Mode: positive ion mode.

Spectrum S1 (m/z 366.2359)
STRONG:
366.2365 [C17H33N3NaO4+ precursor],266.1837 [C12H25N3NaO2+]
WEAK:
308.1945 [C14H27N3NaO3+ loss of C3H6O],347.2135,237.1573 [C11H22N2NaO2+],267.1870,321.2647,114.0914 [C6H12NO+],340.2592,348.2170,59.0493 [C3H7O+],103.0390 [C4H7O3+],237.0285,309.1986,209.1243
Ion formula probably C17H33N3NaO4+. (p = 0.73). tR 161 s.

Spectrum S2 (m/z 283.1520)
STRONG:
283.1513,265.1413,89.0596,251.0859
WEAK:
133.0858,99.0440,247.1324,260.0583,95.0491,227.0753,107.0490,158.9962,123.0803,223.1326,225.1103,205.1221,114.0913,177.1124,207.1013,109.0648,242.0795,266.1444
Mass differences fit H2O to 265.1413. Low-mass fragments fit 133.0858 C6H13O3+, 123.0803 C8H11O+, 114.0913 C6H12NO+, 107.0490 C7H7O+, 99.0440 C5H7O2+, 95.0491 C6H7O+, 89.0596 C4H9O2+. Often a marker: 133.0858 (polyethylene glycol unit), 89.0596 (polyethylene glycol unit); isomers are possible. No formula scored well. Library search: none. tR 163 s.

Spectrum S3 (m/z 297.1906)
STRONG:
103.0753 [C5H11O2+],59.0494 [C3H7O+],89.0596 [C4H9O2+],133.0858 [C6H13O3+],147.1014 [C7H15O3+]
WEAK:
177.1121 [C8H17O4+],87.0441 [C4H7O2+]
[M+H]+ of C13H28O7; best candidate, uncertain: hexaethylene glycol monomethyl ether, COCCOCCOCCOCCOCCOCCO. (p = 0.70). tR 164 s.
Possible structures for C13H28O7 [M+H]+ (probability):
- hexaethylene glycol monomethyl ether, COCCOCCOCCOCCOCCOCCO: 0.70
- not listed: 0.30

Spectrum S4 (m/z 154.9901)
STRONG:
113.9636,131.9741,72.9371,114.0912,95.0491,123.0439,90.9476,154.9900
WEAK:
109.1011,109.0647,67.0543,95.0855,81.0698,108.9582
Reads as iron adduct ion (FeC4H7N2O+). (p = 0.93). tR 164 s.

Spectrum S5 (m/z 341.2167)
STRONG:
103.0753 [C5H11O2+],59.0494 [C3H7O+],89.0596 [C4H9O2+],133.0858 [C6H13O3+],322.2484,147.1014 [C7H15O3+],114.0913,209.1647
WEAK:
177.1119 [C8H17O4+],323.2517,87.0440 [C4H7O2+],227.1751,96.0807,297.1903 [C13H29O7+ loss of C2H4O]
[M+H]+ of C15H32O8; best candidate, uncertain: COCCOCCOCCOCCOCCOCCOCCO. (p = 0.62). tR 165 s.
Possible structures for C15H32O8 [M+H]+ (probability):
- COCCOCCOCCOCCOCCOCCOCCO: 0.62
- not listed: 0.38

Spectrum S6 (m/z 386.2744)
STRONG:
114.0913,341.2168 [C15H33O8+ loss of C2H7N],103.0753 [C5H11O2+],89.0596 [C4H9O2+],386.2742 [C17H40NO8+ precursor],133.0858 [C6H13O3+],147.1014 [C7H15O3+],59.0494 [C3H7O+],177.1120 [C8H17O4+],87.0440 [C4H7O2+],340.2590,254.1496,103.0389 [C4H7O3+],322.2485,255.1713
WEAK:
342.2200,241.1545,96.0807,128.0704,227.1752,209.1644,341.2596
Ion formula probably C17H40NO8+. (p = 0.59). tR 166 s.

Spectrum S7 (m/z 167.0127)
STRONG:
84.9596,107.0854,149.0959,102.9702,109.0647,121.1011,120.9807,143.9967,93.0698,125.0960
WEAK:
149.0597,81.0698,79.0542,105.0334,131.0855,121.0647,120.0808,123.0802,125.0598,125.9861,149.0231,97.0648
Reads as inorganic or metal-containing ion. A better scan would help confirm this. (p = 0.78). tR 166 s.

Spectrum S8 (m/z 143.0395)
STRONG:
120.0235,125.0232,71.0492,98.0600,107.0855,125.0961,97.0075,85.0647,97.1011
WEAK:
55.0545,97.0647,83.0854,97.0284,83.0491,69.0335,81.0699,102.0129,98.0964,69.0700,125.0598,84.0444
Low-mass fragments fit 98.0600 C5H8NO+, 97.0647 C6H9O+, 83.0491 C5H7O+, 81.0699 C6H9+, 71.0492 C4H7O+, 69.0335 C4H5O+. No formula scored well. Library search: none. tR 167 s.

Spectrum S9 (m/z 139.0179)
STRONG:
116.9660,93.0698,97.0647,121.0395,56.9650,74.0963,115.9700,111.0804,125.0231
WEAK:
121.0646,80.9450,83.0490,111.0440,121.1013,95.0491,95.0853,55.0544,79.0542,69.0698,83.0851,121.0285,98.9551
Low-mass fragments fit 55.0544 C4H7+. No formula scored well. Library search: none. tR 167 s.

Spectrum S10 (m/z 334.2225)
STRONG:
215.1277 [C11H19O4+],334.2243 [C16H32NO6+ precursor]
WEAK:
216.1311,125.0960 [C8H13O+]
Likely formula C16H28O6 ([M+NH4]+, ion C16H32NO6+). This ion alone may not settle the call. (p = 0.80). tR 170 s.

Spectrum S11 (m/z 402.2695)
STRONG:
103.0753 [C5H11O2+ (*CCOCCOC)],89.0596 [C4H9O2+],59.0494 [C3H7O+],133.0858 [C6H13O3+],247.0261,147.1014 [C7H15O3+ (*CCOCCOCCOC)],385.2427 [C17H37O9+ loss of NH3],177.1120 [C8H17O4+],385.0936
WEAK:
384.0861,341.2164 [C15H33O8+ loss of C2H7NO],87.0440 [C4H7O2+]
Likely COCCOCCOCCOCCOCCOCCOCCOCCO (C17H36O9, [M+NH4]+). (p = 0.74). tR 173 s.
Possible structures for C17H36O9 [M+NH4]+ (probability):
- COCCOCCOCCOCCOCCOCCOCCOCCO: 0.74
- not listed: 0.26

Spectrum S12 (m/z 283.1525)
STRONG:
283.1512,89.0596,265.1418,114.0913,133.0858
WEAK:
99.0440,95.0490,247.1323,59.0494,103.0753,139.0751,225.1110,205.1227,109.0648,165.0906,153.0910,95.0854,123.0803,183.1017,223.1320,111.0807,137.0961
Mass differences fit H2O to 265.1418, 2 H2O to 247.1323, C2H4O2 to 223.1320. Low-mass fragments fit 153.0910 C9H13O2+, 137.0961 C9H13O+, 133.0858 C6H13O3+, 123.0803 C8H11O+, 114.0913 C6H12NO+, 111.0807 C7H11O+, 109.0648 C7H9O+, 103.0753 C5H11O2+, 99.0440 C5H7O2+, 95.0854 C7H11+, 95.0490 C6H7O+, 89.0596 C4H9O2+, 59.0494 C3H7O+. Often a marker: 133.0858 (polyethylene glycol unit), 89.0596 (polyethylene glycol unit); isomers are possible. No formula scored well. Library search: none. tR 175 s.

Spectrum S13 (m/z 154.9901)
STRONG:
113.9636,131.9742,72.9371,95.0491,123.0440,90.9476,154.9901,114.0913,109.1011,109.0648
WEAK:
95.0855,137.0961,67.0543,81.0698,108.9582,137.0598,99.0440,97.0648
Reads as iron adduct ion (FeC4H7N2O+). (p = 0.89). tR 176 s.

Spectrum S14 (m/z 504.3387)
STRONG:
89.0596 [C4H9O2+],133.0858 [C6H13O3+],177.1119 [C8H17O4+],459.2794 [C20H43O11+ loss of C2H7N],504.3390 [C22H50NO11+ precursor]
WEAK:
87.0440 [C4H7O2+],90.0630,134.0891
[M+NH4]+ of C22H46O11; best candidate, uncertain: CCOCCOCCOCCOCCOCCOCCOCCOCCOCCOCCO. (p = 0.64). tR 177 s.
Possible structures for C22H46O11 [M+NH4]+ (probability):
- CCOCCOCCOCCOCCOCCOCCOCCOCCOCCOCCO: 0.64
- OCCOCCOCCOCCOCCCCOCCOCCOCCOCCOCCO: 0.03
- not listed: 0.33

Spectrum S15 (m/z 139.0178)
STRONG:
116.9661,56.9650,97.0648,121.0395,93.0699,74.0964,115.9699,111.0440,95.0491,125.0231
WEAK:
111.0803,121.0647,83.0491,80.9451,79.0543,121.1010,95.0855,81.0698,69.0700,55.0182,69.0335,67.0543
No formula scored well. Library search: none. tR 178 s.

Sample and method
Source given for the study: built environment
MS platform: Q Exactive
This injection: method: C18 positive ESI Q Exactive Plus; material: cloth surface swab; extract: 50% ethanol; surface location: couch_Rarmrest; setting: office building
Study: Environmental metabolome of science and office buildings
